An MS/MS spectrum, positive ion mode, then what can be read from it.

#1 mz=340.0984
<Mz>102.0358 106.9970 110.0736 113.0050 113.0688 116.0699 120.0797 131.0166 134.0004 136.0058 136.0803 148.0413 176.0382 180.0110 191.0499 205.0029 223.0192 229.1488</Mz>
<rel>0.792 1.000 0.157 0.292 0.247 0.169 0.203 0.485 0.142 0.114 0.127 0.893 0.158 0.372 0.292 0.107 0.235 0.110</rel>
Ranked ion formulas (unconfirmed): C11H22N3O5S2+ (score 0.08, explains 85%). Low-mass fragments fit 116.0699 C5H10NO2+. Eluted at 0.7 min.

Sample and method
Source given for the study: animalia
MS platform: maXis
Preparation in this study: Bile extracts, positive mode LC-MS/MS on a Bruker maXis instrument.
Method: positive mode LC-MS/MS, maXis
Material: bile
Title: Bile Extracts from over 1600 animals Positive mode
